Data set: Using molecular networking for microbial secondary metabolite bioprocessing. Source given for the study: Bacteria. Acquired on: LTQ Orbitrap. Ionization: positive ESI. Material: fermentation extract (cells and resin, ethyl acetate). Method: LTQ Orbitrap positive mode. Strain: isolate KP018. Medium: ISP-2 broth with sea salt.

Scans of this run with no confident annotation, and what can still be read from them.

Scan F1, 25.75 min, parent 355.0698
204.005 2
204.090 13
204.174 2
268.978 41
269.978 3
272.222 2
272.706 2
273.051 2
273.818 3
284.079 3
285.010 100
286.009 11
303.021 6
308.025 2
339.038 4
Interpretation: Reads as siloxane background ion. Confidence 0.95.

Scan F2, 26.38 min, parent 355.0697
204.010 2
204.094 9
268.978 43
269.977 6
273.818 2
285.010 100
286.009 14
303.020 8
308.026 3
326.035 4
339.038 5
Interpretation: Reads as siloxane background ion. Confidence 0.95.

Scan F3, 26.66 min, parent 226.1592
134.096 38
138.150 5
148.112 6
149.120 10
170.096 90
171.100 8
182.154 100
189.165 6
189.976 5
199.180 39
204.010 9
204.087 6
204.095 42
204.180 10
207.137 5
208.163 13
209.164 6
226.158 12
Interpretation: Fragments with one fitting formula: 170.096 C12H12N+, 148.112 C10H14N+, 134.096 C9H12N+. No confident formula. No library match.

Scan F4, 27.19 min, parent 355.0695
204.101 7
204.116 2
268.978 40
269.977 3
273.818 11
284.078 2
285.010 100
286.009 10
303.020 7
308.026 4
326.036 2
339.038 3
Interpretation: Reads as siloxane background ion. Confidence 0.95.

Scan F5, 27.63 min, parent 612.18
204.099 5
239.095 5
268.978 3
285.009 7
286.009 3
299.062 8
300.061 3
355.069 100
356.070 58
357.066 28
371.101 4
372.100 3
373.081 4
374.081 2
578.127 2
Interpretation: Reads as siloxane background ion. Confidence 0.95.

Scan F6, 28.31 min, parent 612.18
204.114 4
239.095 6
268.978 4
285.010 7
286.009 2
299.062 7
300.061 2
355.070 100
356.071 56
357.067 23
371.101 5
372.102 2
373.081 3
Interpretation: Reads as siloxane background ion. Confidence 0.95.

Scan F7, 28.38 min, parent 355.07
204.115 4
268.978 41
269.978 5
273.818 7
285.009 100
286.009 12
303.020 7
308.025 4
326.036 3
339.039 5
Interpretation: Reads as siloxane background ion. Confidence 0.95.

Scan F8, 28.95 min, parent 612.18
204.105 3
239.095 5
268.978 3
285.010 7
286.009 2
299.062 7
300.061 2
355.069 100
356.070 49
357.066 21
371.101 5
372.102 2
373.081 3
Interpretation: Reads as siloxane background ion. Confidence 0.95.

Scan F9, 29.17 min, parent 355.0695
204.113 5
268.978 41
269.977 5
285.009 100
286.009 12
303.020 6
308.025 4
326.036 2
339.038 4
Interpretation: Reads as siloxane background ion. Confidence 0.95.

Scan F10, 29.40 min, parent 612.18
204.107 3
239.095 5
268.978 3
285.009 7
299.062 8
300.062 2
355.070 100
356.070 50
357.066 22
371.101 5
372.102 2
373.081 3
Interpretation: Reads as siloxane background ion. Confidence 0.95.

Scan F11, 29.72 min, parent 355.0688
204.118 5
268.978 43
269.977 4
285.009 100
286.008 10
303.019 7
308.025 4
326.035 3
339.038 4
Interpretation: Reads as siloxane background ion. Confidence 0.95.

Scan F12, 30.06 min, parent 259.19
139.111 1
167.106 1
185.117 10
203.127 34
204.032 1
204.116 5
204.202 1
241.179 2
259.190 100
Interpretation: No confident formula. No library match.

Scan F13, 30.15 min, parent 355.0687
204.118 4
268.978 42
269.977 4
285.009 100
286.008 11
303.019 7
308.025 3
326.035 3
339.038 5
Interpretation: Reads as siloxane background ion. Confidence 0.95.

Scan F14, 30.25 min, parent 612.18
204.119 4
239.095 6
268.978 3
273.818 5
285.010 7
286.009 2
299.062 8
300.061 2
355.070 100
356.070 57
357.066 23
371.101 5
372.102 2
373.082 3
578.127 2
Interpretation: Reads as siloxane background ion. Confidence 0.95.

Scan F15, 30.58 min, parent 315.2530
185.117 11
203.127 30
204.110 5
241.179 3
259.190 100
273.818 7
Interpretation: No confident formula. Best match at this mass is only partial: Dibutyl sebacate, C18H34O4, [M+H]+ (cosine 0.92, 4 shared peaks).
